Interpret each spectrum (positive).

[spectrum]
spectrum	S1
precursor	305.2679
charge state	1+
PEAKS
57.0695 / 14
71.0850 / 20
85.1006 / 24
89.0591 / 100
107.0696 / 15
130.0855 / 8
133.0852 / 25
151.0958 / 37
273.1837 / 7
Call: [M+H]+ of C17H36O4; a weak lead is 2-[2-(2-undecoxyethoxy)ethoxy]ethanol, CCCCCCCCCCCOCCOCCOCCO or something close to it. (p = 0.70). Observed at 9.9 min.
Structure candidates for C17H36O4 [M+H]+, most likely first: 70% 2-[2-(2-undecoxyethoxy)ethoxy]ethanol, CCCCCCCCCCCOCCOCCOCCO | 4% 2-[2-[2-(2-methyldecoxy)ethoxy]ethoxy]ethanol, CCCCCCCCC(C)COCCOCCOCCO | 26% not listed
Annotated peaks: 151.0958 = C6H15O4+ | 107.0696 = C4H11O3+ | 85.1006 = C6H13+ | 71.0850 = C5H11+ | 57.0695 = C4H9+

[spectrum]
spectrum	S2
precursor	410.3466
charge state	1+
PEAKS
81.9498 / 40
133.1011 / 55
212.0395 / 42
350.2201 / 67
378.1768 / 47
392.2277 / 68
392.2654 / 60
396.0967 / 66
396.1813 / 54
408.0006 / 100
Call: Best ion formula, uncertain: C21H48NO6+. A better scan would help confirm this. Observed at 10.0 min.

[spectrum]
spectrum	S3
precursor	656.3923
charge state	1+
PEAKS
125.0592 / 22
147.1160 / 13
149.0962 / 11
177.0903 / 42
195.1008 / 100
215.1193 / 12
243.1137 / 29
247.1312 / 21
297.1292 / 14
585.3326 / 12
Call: Small ions: 149.0962 C10H13O+, 147.1160 C11H15+, 125.0592 C7H9O2+. Formula: undetermined. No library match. Observed at 10.1 min.

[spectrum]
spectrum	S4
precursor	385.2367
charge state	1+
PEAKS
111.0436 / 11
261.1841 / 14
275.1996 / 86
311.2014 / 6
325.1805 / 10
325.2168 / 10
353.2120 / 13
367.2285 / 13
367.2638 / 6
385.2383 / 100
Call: Small ions: 111.0436 C6H7O2+. Formula: undetermined. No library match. Observed at 10.1 min.

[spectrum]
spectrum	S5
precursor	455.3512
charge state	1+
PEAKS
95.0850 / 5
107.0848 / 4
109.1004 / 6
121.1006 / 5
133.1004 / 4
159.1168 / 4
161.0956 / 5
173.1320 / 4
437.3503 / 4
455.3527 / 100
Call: Ion C30H47O3+, likely [M+H]+ of C30H46O3; structure open. (p = 0.84). Observed at 10.1 min.
Annotated peaks: 455.3527 = precursor | 173.1320 = C13H17+ | 161.0956 = C11H13O+ | 159.1168 = C12H15+ | 133.1004 = C10H13+ | 121.1006 = C9H13+ | 109.1004 = C8H13+ | 107.0848 = C8H11+ | 95.0850 = C7H11+

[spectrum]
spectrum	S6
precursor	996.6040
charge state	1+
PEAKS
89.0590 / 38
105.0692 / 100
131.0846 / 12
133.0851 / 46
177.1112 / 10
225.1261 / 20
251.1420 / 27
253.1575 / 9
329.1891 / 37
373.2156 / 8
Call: Small ions: 131.0846 C10H11+, 105.0692 C8H9+, 89.0590 C4H9O2+. Formula: undetermined. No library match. Observed at 10.2 min.

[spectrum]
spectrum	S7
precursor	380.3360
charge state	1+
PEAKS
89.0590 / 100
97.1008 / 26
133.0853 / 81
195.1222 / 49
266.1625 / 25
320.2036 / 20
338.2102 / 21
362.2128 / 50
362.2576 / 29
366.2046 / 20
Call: Likely 3,6,9,12-Tetraoxatetracosan-1-ol, CCCCCCCCCCCCOCCOCCOCCOCCO or a close isomer (C20H42O5, [M+NH4]+). (p = 0.79). Observed at 10.3 min.
Structure candidates for C20H42O5 [M+NH4]+, most likely first: 79% 3,6,9,12-Tetraoxatetracosan-1-ol, CCCCCCCCCCCCOCCOCCOCCOCCO | 21% not listed
Annotated peaks: 195.1222 = C8H19O5+ | 97.1008 = C7H13+

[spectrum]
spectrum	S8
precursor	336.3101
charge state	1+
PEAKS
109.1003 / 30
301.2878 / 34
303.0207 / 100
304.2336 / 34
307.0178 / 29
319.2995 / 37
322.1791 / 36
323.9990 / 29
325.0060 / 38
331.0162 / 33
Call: Best ion formula, uncertain: C18H42NO4+. A better scan would help confirm this. Observed at 10.3 min.

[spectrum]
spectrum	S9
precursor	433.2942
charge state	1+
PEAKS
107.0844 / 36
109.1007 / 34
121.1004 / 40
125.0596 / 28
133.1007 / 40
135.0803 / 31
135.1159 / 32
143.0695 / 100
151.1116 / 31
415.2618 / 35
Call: The ion is C26H41O5+. A better scan would help confirm this. (p = 0.91). Observed at 10.3 min.
Annotated peaks: 151.1116 = C10H15O+ | 143.0695 = C7H11O3+ | 135.1159 = C10H15+ | 135.0803 = C9H11O+ | 133.1007 = C10H13+ | 125.0596 = C7H9O2+ | 121.1004 = C9H13+ | 109.1007 = C8H13+ | 107.0844 = C8H11+

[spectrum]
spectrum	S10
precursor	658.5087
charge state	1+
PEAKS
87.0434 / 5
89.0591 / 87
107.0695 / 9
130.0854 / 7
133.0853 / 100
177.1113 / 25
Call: Ion C33H72NO11+, likely [M+NH4]+ of C33H68O11; structure open. (p = 0.76). Observed at 10.4 min.
Structure candidates for C33H68O11 [M+NH4]+, most likely first: 23% C13-Alcohol-10-ethoxylate, CCCCCCCCCCCCCOCCOCCOCCOCCOCCOCCOCCOCCOCCOCCO | 20% CCCCCCCCCCCC(C)OCCOCCOCCOCCOCCOCCOCCOCCOCCOCCO | 5% CC(C)CCCCCCCCCCOCCOCCOCCOCCOCCOCCOCCOCCOCCOCCO | 52% not listed
Annotated peaks: 177.1113 = C8H17O4+ | 133.0853 = C6H13O3+ | 107.0695 = C4H11O3+ | 89.0591 = C4H9O2+ | 87.0434 = C4H7O2+

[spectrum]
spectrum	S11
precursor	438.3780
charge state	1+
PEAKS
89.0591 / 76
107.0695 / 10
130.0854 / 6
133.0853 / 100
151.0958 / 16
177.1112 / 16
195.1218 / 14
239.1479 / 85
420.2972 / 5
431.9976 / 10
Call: Ion C23H52NO6+, likely [M+NH4]+ of C23H48O6; structure open. Class: Organooxygen compounds. (p = 0.88). Observed at 10.5 min.
Structure candidates for C23H48O6 [M+NH4]+, most likely first: 20% 2-[2-[2-[2-(2-tridecoxyethoxy)ethoxy]ethoxy]ethoxy]ethanol, CCCCCCCCCCCCCOCCOCCOCCOCCOCCO | 11% CCCCCCCCCCCC(C)OCCOCCOCCOCCOCCO (in silico) | 69% not listed
Annotated peaks: 239.1479 = C10H23O6+ | 195.1218 = C8H19O5+ | 151.0958 = C6H15O4+ | 107.0695 = C4H11O3+

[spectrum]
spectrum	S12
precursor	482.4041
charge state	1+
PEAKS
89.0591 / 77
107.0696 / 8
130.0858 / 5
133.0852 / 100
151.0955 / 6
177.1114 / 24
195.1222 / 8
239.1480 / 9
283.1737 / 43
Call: Ion C25H56NO7+, likely [M+NH4]+ of C25H52O7; structure open. (p = 0.88). Observed at 10.5 min.
Structure candidates for C25H52O7 [M+NH4]+, most likely first: 19% CCCCCCCCCCCCCOCCOCCOCCOCCOCCOCCO | 8% CCCCCCCCCCCC(C)OCCOCCOCCOCCOCCOCCO (in silico) | 73% not listed
Annotated peaks: 283.1737 = C12H27O7+ | 239.1480 = C10H23O6+ | 195.1222 = C8H19O5+ | 151.0955 = C6H15O4+ | 107.0696 = C4H11O3+

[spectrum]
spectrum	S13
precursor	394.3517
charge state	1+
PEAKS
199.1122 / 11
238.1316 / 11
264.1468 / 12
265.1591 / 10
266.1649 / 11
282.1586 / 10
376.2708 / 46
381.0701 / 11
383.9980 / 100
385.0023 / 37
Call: Formula: undetermined. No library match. Observed at 10.5 min.

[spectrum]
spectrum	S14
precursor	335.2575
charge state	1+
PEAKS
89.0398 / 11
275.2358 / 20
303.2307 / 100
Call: Ion C21H35O3+, likely [M+H]+ of C21H34O3; structure open. (p = 0.87). Observed at 10.5 min.
Annotated peaks: 303.2307 = C20H31O2+ loss of CH4O | 275.2358 = C19H31O+ loss of C2H4O2

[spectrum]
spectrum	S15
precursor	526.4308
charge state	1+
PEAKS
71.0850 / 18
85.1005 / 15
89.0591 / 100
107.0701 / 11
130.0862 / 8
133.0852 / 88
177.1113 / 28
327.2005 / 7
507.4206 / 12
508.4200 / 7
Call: [M+NH4]+ of C27H56O8; a weak lead is CCCCCCCCCCCCCOCCOCCOCCOCCOCCOCCOCCO or something close to it. Class: Organooxygen compounds. (p = 0.52). Observed at 10.5 min.
Structure candidates for C27H56O8 [M+NH4]+, most likely first: 39% CCCCCCCCCCCCCOCCOCCOCCOCCOCCOCCOCCO | 4% CC(C)CCCCCCCCCCOCCOCCOCCOCCOCCOCCOCCO | 57% not listed
Annotated peaks: 508.4200 = C27H58NO7+ loss of H2O | 327.2005 = C14H31O8+ | 107.0701 = C4H11O3+ | 85.1005 = C6H13+ | 71.0850 = C5H11+

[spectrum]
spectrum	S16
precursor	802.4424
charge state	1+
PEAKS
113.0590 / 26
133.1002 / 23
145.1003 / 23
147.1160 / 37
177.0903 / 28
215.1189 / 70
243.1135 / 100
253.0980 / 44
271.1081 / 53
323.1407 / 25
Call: Small ions: 147.1160 C11H15+, 145.1003 C11H13+, 133.1002 C10H13+, 113.0590 C6H9O2+. Formula: undetermined. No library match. Observed at 10.5 min.

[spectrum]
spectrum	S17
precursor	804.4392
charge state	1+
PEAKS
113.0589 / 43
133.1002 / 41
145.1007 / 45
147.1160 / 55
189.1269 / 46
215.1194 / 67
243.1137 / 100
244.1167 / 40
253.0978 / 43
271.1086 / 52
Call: Small ions: 147.1160 C11H15+, 145.1007 C11H13+, 133.1002 C10H13+. Formula: undetermined. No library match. Observed at 10.6 min.

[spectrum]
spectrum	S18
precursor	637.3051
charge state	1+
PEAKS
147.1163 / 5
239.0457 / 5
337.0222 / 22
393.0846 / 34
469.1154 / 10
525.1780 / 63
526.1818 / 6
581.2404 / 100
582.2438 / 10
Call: Best ion formula, uncertain: C33H51O8P2+. (p = 0.58). Observed at 10.6 min.
Structure candidates for C33H50O8P2 [M+H]+, most likely first: 47% CC(C)(C)c1ccc(OP2(=O)OCC3(CO2)COP(=O)(Oc2ccc(C(C)(C)C)cc2C(C)(C)C)OC3)c(C(C)(C)C)c1 | 53% not listed
Annotated peaks: 581.2404 = C29H43O8P2+ loss of C4H8 | 525.1780 = C25H35O8P2+ | 469.1154 = C21H27O8P2+ | 393.0846 = C15H23O8P2+ | 337.0222 = C11H15O8P2+ | 239.0457 = C11H12O4P+ | 147.1163 = C11H15+

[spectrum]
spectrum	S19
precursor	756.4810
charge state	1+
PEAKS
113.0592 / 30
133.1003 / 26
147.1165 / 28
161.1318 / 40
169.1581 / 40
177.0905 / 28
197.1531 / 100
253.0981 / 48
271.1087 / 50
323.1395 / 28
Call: Ranked ion formulas (unconfirmed): C40H71NO10P+, score 0.54. The first would be C40H70NO10P as [M+H]+. Under C40H71NO10P+: main product ions: 323.1395 C17H24O4P+, 271.1087 C13H20O4P+, 253.0981 C13H18O3P+, 197.1531 C12H21O2+, 177.0905 C11H13O2+, 169.1581 C11H21O+, 161.1318 C12H17+, 147.1165 C11H15+, 133.1003 C10H13+, 113.0592 C6H9O2+. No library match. Observed at 10.6 min.

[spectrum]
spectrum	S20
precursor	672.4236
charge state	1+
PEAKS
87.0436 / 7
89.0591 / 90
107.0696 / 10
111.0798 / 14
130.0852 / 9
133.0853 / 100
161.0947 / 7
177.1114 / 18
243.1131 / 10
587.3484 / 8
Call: Small ions: 133.0853 C6H13O3+, 111.0798 C7H11O+, 107.0696 C4H11O3+, 89.0591 C4H9O2+, 87.0436 C4H7O2+. Formula: undetermined. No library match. Observed at 10.6 min.

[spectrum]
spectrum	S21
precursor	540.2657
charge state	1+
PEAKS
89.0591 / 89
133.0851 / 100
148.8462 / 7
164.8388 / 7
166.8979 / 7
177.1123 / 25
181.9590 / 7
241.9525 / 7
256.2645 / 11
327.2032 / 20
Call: Small ions: 89.0591 C4H9O2+. Formula: undetermined. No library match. Observed at 10.7 min.

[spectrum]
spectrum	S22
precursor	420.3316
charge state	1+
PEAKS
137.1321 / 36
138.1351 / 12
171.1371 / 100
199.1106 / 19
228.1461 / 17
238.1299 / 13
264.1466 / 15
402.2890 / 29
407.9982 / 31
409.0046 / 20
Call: [M+NH4]+ of C22H42O6; a weak lead is Triethylene glycol bis(2-ethylhexanoate), CCCCC(CC)C(=O)OCCOCCOCCOC(=O)C(CC)CCCC or something close to it. (p = 0.58). Observed at 10.7 min.
Structure candidates for C22H42O6 [M+NH4]+, most likely first: 9% Triethylene glycol bis(2-ethylhexanoate), CCCCC(CC)C(=O)OCCOCCOCCOC(=O)C(CC)CCCC | 4% Span 40, CCCCCCCCCCCCCCCC(=O)OCC(O)C1OCC(O)C1O | 87% not listed
Annotated peaks: 199.1106 = C14H15O+ | 171.1371 = C10H19O2+ | 137.1321 = C10H17+

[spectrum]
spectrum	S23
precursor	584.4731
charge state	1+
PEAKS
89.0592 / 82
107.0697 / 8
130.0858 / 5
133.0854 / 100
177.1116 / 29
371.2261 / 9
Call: [M+NH4]+ of C30H62O9; a weak lead is CCCCCCCCCCCCCCOCCOCCOCCOCCOCCOCCOCCOCCO or something close to it. Class: Organooxygen compounds. (p = 0.59). Observed at 10.7 min.
Structure candidates for C30H62O9 [M+NH4]+, most likely first: 59% CCCCCCCCCCCCCCOCCOCCOCCOCCOCCOCCOCCOCCO | 41% not listed
Annotated peaks: 371.2261 = C16H35O9+ | 177.1116 = C8H17O4+ | 133.0854 = C6H13O3+ | 107.0697 = C4H11O3+ | 89.0592 = C4H9O2+

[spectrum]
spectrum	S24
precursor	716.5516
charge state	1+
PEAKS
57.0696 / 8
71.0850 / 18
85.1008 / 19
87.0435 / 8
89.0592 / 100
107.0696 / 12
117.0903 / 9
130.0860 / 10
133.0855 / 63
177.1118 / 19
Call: [M+NH4]+ of C36H74O12; a weak lead is CCCCCCCCCCCCCCOCCOCCOCCOCCOCCOCCOCCOCCOCCOCCOCCO or something close to it. Class: Organooxygen compounds. (p = 0.55). Observed at 10.7 min.
Structure candidates for C36H74O12 [M+NH4]+, most likely first: 55% CCCCCCCCCCCCCCOCCOCCOCCOCCOCCOCCOCCOCCOCCOCCOCCO | 45% not listed
Annotated peaks: 177.1118 = C8H17O4+ | 133.0855 = C6H13O3+ | 117.0903 = C6H13O2+ | 107.0696 = C4H11O3+ | 89.0592 = C4H9O2+ | 87.0435 = C4H7O2+ | 85.1008 = C6H13+ | 71.0850 = C5H11+ | 57.0696 = C4H9+

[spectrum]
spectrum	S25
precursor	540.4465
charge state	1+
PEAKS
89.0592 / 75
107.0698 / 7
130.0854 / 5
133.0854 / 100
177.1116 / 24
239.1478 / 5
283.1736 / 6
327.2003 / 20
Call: [M+NH4]+ of C28H58O8; a weak lead is CCCCCCCCCCCCCCOCCOCCOCCOCCOCCOCCOCCO or something close to it. Class: Organooxygen compounds. (p = 0.59). Observed at 10.7 min.
Structure candidates for C28H58O8 [M+NH4]+, most likely first: 59% CCCCCCCCCCCCCCOCCOCCOCCOCCOCCOCCOCCO | 41% not listed
Annotated peaks: 327.2003 = C14H31O8+ | 283.1736 = C12H27O7+ | 239.1478 = C10H23O6+ | 107.0698 = C4H11O3+

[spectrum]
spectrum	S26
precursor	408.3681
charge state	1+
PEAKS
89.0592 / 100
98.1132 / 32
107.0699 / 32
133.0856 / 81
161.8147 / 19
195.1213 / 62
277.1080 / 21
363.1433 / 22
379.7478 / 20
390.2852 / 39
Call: [M+NH4]+ of C22H46O5; a weak lead is 2-[2-[2-(2-tetradecoxyethoxy)ethoxy]ethoxy]ethanol, CCCCCCCCCCCCCCOCCOCCOCCOCCO or something close to it. A better scan would help confirm this. (p = 0.59). Observed at 10.8 min.
Structure candidates for C22H46O5 [M+NH4]+, most likely first: 59% 2-[2-[2-(2-tetradecoxyethoxy)ethoxy]ethoxy]ethanol, CCCCCCCCCCCCCCOCCOCCOCCOCCO | 41% not listed
Annotated peaks: 195.1213 = C8H19O5+ | 107.0699 = C4H11O3+

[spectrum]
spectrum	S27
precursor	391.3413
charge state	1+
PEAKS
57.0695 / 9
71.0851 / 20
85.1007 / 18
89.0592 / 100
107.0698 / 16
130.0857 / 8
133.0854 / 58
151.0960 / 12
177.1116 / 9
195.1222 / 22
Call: [M+H]+ of C22H46O5; a weak lead is 2-[2-[2-(2-tetradecoxyethoxy)ethoxy]ethoxy]ethanol, CCCCCCCCCCCCCCOCCOCCOCCOCCO or something close to it. (p = 0.64). Observed at 10.8 min.
Structure candidates for C22H46O5 [M+H]+, most likely first: 64% 2-[2-[2-(2-tetradecoxyethoxy)ethoxy]ethoxy]ethanol, CCCCCCCCCCCCCCOCCOCCOCCOCCO | 36% not listed
Annotated peaks: 195.1222 = C8H19O5+ | 151.0960 = C6H15O4+ | 107.0698 = C4H11O3+ | 85.1007 = C6H13+ | 71.0851 = C5H11+ | 57.0695 = C4H9+

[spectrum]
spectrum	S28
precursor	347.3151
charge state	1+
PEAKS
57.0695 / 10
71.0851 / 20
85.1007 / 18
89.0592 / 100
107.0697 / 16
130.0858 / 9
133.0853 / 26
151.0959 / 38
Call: Likely 2-[2-(2-tetradecoxyethoxy)ethoxy]ethanol, CCCCCCCCCCCCCCOCCOCCOCCO or a close isomer (C20H42O4, [M+H]+). (p = 0.71). Observed at 10.8 min.
Structure candidates for C20H42O4 [M+H]+, most likely first: 71% 2-[2-(2-tetradecoxyethoxy)ethoxy]ethanol, CCCCCCCCCCCCCCOCCOCCOCCO | 29% not listed
Annotated peaks: 151.0959 = C6H15O4+ | 107.0697 = C4H11O3+ | 85.1007 = C6H13+ | 71.0851 = C5H11+ | 57.0695 = C4H9+

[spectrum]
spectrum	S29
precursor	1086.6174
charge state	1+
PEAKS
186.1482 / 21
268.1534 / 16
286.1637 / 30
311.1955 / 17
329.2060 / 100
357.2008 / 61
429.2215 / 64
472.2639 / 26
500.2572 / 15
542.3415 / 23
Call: Ion C51H88N7O18+, likely [M+NH4]+ of C51H84N6O18; structure open. (p = 0.72). Observed at 10.9 min.
Annotated peaks: 186.1482 = C10H20NO2+

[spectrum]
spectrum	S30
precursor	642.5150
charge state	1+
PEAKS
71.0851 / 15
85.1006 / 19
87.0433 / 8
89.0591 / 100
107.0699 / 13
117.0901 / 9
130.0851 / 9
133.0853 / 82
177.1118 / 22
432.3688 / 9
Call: [M+NH4]+ of C33H68O10; a weak lead is CCCCCCCCCCCCCCCOCCOCCOCCOCCOCCOCCOCCOCCOCCO or something close to it. Class: Organooxygen compounds. (p = 0.56). Observed at 11.0 min.
Structure candidates for C33H68O10 [M+NH4]+, most likely first: 56% CCCCCCCCCCCCCCCOCCOCCOCCOCCOCCOCCOCCOCCOCCO | 44% not listed
Annotated peaks: 177.1118 = C8H17O4+ | 133.0853 = C6H13O3+ | 117.0901 = C6H13O2+ | 107.0699 = C4H11O3+ | 89.0591 = C4H9O2+ | 87.0433 = C4H7O2+ | 85.1006 = C6H13+ | 71.0851 = C5H11+

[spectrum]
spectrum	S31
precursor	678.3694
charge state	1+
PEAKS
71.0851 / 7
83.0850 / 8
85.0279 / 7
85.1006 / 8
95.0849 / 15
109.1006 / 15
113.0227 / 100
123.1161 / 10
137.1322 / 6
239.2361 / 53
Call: Best ion formula, uncertain: C32H56NO14+. (p = 0.51). Observed at 11.0 min.
Annotated peaks: 239.2361 = C16H31O+ | 137.1322 = C10H17+ | 123.1161 = C9H15+ | 113.0227 = C5H5O3+ | 109.1006 = C8H13+ | 95.0849 = C7H11+ | 85.1006 = C6H13+ | 85.0279 = C4H5O2+ | 83.0850 = C6H11+ | 71.0851 = C5H11+

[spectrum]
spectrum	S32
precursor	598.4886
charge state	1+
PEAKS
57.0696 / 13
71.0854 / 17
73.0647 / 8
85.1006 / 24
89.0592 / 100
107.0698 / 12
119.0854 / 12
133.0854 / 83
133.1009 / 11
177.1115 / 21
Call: [M+NH4]+ of C31H64O9; a weak lead is CCCCCCCCCCCCCCCOCCOCCOCCOCCOCCOCCOCCOCCO or something close to it. (p = 0.57). Observed at 11.0 min.
Structure candidates for C31H64O9 [M+NH4]+, most likely first: 57% CCCCCCCCCCCCCCCOCCOCCOCCOCCOCCOCCOCCOCCO | 43% not listed
Annotated peaks: 133.1009 = C10H13+ | 119.0854 = C9H11+ | 107.0698 = C4H11O3+ | 85.1006 = C6H13+ | 73.0647 = C4H9O+ | 71.0854 = C5H11+ | 57.0696 = C4H9+

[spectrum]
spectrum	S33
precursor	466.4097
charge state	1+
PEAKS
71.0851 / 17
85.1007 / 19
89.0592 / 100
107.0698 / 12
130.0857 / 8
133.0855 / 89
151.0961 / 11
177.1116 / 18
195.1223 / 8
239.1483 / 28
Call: [M+NH4]+ of C25H52O6; a weak lead is CCCCCCCCCCCCCCCOCCOCCOCCOCCOCCO or something close to it. (p = 0.52). Observed at 11.0 min.
Structure candidates for C25H52O6 [M+NH4]+, most likely first: 52% CCCCCCCCCCCCCCCOCCOCCOCCOCCOCCO | 48% not listed
Annotated peaks: 239.1483 = C10H23O6+ | 195.1223 = C8H19O5+ | 151.0961 = C6H15O4+ | 107.0698 = C4H11O3+ | 85.1007 = C6H13+ | 71.0851 = C5H11+

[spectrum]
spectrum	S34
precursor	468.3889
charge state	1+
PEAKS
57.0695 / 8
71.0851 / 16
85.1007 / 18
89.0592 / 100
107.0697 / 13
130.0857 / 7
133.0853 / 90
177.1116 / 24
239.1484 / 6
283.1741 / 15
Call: Ion C24H54NO7+, likely [M+NH4]+ of C24H50O7; structure open. (p = 0.81). Observed at 11.1 min.
Structure candidates for C24H50O7 [M+NH4]+, most likely first: 33% Hexaethylene glycol monododecyl ether, CCCCCCCCCCCCOCCOCCOCCOCCOCCOCCO | 5% CCCCCCCCCCC(C)OCCOCCOCCOCCOCCOCCO (in silico) | 62% not listed
Annotated peaks: 283.1741 = C12H27O7+ | 239.1484 = C10H23O6+ | 107.0697 = C4H11O3+ | 85.1007 = C6H13+ | 71.0851 = C5H11+ | 57.0695 = C4H9+

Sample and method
Source given for the study: environmental samples
Acquired on: LTQ Orbitrap Elite
Study design: Marine dissolved organic matter was collected from a pier over a diel cycle in 2022 and profiled by non-targeted LC-MS/MS in positive mode.
Run details: material: seawater dissolved organic matter; extract: PPL solid-phase extraction; setting: coastal pier, diel sampling; method: positive mode DDA LC-MS/MS, LTQ Orbitrap Elite
Project: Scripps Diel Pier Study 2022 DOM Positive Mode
